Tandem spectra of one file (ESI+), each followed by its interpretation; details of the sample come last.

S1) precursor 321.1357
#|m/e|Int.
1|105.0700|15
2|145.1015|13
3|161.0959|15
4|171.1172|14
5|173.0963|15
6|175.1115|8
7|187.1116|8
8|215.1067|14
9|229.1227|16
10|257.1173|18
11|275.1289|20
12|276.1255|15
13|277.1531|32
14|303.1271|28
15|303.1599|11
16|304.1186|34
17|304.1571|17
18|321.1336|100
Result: Tentative composition C17H21O6+. (p = 0.79). Elutes at 259 s.
Peak assignments: m/z 321.1336 C17H21O6+ (precursor); m/z 275.1289 C16H19O4+; m/z 257.1173 C16H17O3+; m/z 229.1227 C15H17O2+; m/z 215.1067 C14H15O2+; m/z 187.1116 C13H15O+; m/z 175.1115 C12H15O+; m/z 173.0963 C12H13O+; m/z 171.1172 C13H15+; m/z 161.0959 C11H13O+; m/z 145.1015 C11H13+; m/z 105.0700 C8H9+

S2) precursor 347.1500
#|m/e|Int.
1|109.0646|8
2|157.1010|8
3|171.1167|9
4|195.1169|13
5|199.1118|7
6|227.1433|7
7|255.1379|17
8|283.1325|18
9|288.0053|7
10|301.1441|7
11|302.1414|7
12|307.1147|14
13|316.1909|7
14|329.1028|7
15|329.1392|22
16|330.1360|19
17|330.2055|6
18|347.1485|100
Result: Tentative composition C19H23O6+. (p = 0.69). Elutes at 267 s.
Peak assignments: m/z 347.1485 C19H23O6+ (precursor); m/z 329.1392 C19H21O5+; m/z 301.1441 C18H21O4+; m/z 283.1325 C18H19O3+; m/z 255.1379 C17H19O2+; m/z 227.1433 C16H19O+; m/z 199.1118 C14H15O+; m/z 195.1169 C15H15+; m/z 171.1167 C13H15+; m/z 157.1010 C12H13+; m/z 109.0646 C7H9O+

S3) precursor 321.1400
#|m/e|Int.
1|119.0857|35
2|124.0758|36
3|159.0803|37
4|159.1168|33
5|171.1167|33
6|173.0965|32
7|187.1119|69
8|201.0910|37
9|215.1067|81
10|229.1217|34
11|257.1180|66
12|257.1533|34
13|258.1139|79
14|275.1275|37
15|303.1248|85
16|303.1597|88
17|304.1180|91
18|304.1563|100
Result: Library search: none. No confident formula. Low-mass fragments fit 119.0857 C9H11+. Elutes at 269 s.

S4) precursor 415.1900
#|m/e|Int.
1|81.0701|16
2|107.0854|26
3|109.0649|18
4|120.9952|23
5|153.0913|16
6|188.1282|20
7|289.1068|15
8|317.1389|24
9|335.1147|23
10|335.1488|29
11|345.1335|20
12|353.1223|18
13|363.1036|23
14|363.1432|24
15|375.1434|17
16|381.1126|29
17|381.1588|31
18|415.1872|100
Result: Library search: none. No confident formula. Low-mass fragments fit 107.0854 C8H11+, 81.0701 C6H9+. Elutes at 265 s.

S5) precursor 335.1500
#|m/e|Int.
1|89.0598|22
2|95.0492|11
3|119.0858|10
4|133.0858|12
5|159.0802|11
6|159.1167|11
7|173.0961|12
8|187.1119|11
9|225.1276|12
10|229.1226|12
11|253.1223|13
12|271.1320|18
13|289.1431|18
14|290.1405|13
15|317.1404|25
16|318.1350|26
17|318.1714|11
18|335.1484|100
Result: Tentative composition C18H23O6+. (p = 0.72). Elutes at 270 s.
Peak assignments: m/z 335.1484 C18H23O6+ (precursor); m/z 317.1404 C18H21O5+; m/z 289.1431 C17H21O4+; m/z 271.1320 C17H19O3+; m/z 253.1223 C17H17O2+; m/z 229.1226 C15H17O2+; m/z 225.1276 C16H17O+; m/z 187.1119 C13H15O+; m/z 173.0961 C12H13O+; m/z 159.1167 C12H15+; m/z 159.0802 C11H11O+; m/z 133.0858 C6H13O3+; m/z 119.0858 C9H11+; m/z 95.0492 C6H7O+; m/z 89.0598 C4H9O2+

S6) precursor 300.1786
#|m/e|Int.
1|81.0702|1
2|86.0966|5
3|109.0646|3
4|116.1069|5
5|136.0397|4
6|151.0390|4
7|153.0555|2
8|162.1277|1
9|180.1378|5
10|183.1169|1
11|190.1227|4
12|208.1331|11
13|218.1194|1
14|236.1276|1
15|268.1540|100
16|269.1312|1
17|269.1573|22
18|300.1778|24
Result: Tentative composition C15H26NO5+. A better scan would help confirm this. (p = 0.56). Elutes at 260 s.
Peak assignments: m/z 300.1778 C15H26NO5+ (precursor); m/z 268.1540 C14H22NO4+; m/z 208.1331 C12H18NO2+; m/z 180.1378 C11H18NO+; m/z 116.1069 C6H14NO+; m/z 86.0966 C5H12N+

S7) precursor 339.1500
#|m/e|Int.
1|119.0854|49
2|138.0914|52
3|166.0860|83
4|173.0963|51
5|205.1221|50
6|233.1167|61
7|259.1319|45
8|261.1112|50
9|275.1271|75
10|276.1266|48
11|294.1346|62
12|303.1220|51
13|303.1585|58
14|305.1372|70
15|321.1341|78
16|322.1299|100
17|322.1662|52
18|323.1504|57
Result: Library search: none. No confident formula. Low-mass fragments fit 119.0854 C9H11+. Elutes at 266 s.

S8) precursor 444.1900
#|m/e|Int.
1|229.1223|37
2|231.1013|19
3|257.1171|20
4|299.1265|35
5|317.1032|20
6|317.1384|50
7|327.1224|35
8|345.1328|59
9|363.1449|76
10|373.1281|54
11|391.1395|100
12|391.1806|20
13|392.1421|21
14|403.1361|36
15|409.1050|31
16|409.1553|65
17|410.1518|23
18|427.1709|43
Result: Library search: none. No confident formula. Losses from the precursor: H2O + NH3 to 409.1553. Elutes at 263 s.

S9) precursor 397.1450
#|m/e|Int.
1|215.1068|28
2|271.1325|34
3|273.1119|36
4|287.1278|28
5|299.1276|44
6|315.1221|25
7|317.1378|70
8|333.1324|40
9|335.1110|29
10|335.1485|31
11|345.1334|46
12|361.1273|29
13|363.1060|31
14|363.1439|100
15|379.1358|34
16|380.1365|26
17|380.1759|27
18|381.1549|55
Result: Likely metal adduct ion. (p = 0.58). Elutes at 272 s.

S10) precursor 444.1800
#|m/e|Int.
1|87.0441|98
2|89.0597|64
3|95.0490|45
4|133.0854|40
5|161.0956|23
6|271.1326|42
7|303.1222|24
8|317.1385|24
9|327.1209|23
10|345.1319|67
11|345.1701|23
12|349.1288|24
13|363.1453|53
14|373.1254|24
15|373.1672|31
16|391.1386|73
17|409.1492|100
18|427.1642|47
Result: Likely metal adduct ion. (p = 0.53). Elutes at 273 s.

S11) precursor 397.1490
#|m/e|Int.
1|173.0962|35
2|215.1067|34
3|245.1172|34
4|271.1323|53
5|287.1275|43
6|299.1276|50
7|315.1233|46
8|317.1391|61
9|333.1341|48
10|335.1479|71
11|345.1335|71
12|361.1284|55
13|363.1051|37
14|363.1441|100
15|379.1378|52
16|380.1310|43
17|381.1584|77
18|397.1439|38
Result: Likely metal adduct ion. (p = 0.77). Elutes at 258 s.

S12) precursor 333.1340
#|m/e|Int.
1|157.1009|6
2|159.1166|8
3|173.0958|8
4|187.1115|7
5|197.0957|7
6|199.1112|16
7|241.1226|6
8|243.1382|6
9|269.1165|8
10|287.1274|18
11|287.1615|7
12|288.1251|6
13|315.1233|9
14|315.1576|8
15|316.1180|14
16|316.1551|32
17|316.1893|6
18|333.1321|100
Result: Ion C18H21O6+, likely [M+H]+ of C18H20O6; structure open. (p = 0.73). Elutes at 274 s.
Peak assignments: m/z 333.1321 C18H21O6+ (precursor); m/z 315.1233 C18H19O5+; m/z 287.1274 C17H19O4+; m/z 269.1165 C17H17O3+; m/z 243.1382 C16H19O2+; m/z 241.1226 C16H17O2+; m/z 199.1112 C14H15O+; m/z 197.0957 C14H13O+; m/z 187.1115 C13H15O+; m/z 173.0958 C12H13O+; m/z 159.1166 C12H15+; m/z 157.1009 C12H13+

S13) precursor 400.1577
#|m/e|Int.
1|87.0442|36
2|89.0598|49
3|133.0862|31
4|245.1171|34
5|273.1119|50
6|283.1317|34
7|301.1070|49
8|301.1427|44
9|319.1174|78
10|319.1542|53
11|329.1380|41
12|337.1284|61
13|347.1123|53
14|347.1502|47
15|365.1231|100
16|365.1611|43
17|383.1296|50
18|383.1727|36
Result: Likely metal adduct ion. (p = 0.63). Elutes at 259 s.

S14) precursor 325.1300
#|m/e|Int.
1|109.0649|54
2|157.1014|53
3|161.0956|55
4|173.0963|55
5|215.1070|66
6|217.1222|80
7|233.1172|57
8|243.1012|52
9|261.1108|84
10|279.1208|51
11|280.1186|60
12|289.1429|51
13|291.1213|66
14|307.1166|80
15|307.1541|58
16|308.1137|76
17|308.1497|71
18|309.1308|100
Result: Reads as calcium adduct ion (CaC13H26O5Na+). (p = 0.65). Elutes at 263 s.

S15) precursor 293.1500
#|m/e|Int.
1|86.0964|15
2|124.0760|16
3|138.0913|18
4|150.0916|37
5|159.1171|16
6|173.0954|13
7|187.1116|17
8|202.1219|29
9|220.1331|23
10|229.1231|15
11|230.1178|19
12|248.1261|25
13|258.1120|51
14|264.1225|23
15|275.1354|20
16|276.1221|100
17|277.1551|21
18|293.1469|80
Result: Reads as calcium adduct ion (CaC11H27NO5+). (p = 0.61). Elutes at 259 s.

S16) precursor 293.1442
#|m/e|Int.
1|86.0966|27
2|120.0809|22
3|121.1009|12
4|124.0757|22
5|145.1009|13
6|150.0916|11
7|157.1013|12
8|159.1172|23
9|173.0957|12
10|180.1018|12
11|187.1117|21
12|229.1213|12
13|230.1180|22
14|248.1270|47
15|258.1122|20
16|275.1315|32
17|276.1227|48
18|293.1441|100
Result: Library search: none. No confident formula. Low-mass fragments fit 120.0809 C8H10N+, 86.0966 C5H12N+. Elutes at 270 s.

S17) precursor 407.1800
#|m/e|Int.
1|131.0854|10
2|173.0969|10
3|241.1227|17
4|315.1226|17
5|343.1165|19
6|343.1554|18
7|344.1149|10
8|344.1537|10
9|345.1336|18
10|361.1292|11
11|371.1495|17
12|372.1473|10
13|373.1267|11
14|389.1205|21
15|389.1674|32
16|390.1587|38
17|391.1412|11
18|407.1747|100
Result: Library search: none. No confident formula. Low-mass fragments fit 131.0854 C10H11+. Elutes at 265 s.

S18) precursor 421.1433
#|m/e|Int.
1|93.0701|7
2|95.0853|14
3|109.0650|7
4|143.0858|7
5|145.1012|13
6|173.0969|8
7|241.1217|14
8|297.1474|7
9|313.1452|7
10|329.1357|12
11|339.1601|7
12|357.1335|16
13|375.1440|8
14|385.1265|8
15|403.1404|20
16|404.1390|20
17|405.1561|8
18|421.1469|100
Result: Tentative composition C19H26NaO9+. A better scan would help confirm this. (p = 0.71). Elutes at 261 s.
Peak assignments: m/z 421.1469 C19H26NaO9+ (precursor); m/z 375.1440 C18H24NaO7+; m/z 329.1357 C17H22NaO5+; m/z 297.1474 C17H22NaO3+; m/z 241.1217 C16H17O2+; m/z 173.0969 C12H13O+; m/z 145.1012 C11H13+; m/z 143.0858 C11H11+; m/z 109.0650 C7H9O+; m/z 95.0853 C7H11+; m/z 93.0701 C7H9+

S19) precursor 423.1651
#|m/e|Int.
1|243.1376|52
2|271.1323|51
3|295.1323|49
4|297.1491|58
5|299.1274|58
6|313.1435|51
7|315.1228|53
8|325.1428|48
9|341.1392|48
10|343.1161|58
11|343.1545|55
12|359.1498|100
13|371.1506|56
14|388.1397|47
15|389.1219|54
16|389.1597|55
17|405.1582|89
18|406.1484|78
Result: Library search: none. No confident formula. Losses from the precursor: CH2O2 + H2O to 359.1498. Elutes at 273 s.

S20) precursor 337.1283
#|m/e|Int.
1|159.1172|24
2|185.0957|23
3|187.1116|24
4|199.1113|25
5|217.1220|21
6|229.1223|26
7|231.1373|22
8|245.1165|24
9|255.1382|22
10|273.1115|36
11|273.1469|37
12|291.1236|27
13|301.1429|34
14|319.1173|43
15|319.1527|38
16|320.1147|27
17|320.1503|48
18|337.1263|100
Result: Reads as calcium adduct ion (CaC14H23N3O4+). (p = 0.70). Elutes at 269 s.

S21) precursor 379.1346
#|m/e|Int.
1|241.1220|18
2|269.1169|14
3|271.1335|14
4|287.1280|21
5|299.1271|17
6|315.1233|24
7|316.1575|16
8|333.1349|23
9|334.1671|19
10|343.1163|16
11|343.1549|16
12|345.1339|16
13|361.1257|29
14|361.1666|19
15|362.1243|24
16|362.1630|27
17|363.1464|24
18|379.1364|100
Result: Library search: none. No confident formula. Losses from the precursor: H2O to 361.1257. Elutes at 260 s.

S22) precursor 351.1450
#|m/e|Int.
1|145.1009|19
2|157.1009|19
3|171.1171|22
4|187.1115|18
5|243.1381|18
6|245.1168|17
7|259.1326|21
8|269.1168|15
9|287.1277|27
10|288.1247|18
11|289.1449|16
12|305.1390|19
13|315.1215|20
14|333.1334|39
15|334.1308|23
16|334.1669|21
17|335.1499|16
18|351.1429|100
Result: Tentative composition C18H23O7+. (p = 0.60). Elutes at 272 s.
Peak assignments: m/z 351.1429 C18H23O7+ (precursor); m/z 333.1334 C18H21O6+; m/z 315.1215 C18H19O5+; m/z 305.1390 C17H21O5+; m/z 289.1449 C17H21O4+; m/z 287.1277 C17H19O4+; m/z 269.1168 C17H17O3+; m/z 259.1326 C16H19O3+; m/z 245.1168 C15H17O3+; m/z 243.1381 C16H19O2+; m/z 187.1115 C13H15O+; m/z 171.1171 C13H15+; m/z 157.1009 C12H13+; m/z 145.1009 C11H13+

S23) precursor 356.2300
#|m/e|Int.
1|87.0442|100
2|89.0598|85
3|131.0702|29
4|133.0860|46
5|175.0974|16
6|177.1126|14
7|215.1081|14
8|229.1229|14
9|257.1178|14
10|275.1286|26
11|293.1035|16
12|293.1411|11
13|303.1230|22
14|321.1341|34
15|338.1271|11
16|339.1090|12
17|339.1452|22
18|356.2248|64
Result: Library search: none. No confident formula. Low-mass fragments fit 89.0598 C4H9O2+, 87.0442 C4H7O2+. Elutes at 258 s.

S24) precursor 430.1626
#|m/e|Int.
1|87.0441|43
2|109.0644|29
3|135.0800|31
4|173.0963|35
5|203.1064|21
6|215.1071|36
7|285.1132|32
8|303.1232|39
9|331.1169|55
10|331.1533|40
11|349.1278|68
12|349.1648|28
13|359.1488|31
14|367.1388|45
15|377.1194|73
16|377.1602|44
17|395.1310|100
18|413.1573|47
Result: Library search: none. No confident formula. Low-mass fragments fit 87.0441 C4H7O2+. Elutes at 266 s.

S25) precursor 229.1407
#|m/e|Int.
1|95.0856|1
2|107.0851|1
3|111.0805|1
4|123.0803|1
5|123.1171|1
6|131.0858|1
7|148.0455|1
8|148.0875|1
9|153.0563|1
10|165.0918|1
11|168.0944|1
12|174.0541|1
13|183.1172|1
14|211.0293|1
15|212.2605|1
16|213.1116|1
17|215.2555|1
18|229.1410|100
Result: The ion is C10H22NaO4+. This ion alone may not settle the call. Elutes at 268 s.

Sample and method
Source given for the study: environmental samples
Instrument: Q Exactive
Preparation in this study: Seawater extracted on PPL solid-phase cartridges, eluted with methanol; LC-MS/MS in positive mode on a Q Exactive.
Sample metadata: material: seawater dissolved organic matter; extract: PPL solid-phase extraction; method: positive mode
Data set: Marine DOM Hawaii K-Bay Survey
Tags: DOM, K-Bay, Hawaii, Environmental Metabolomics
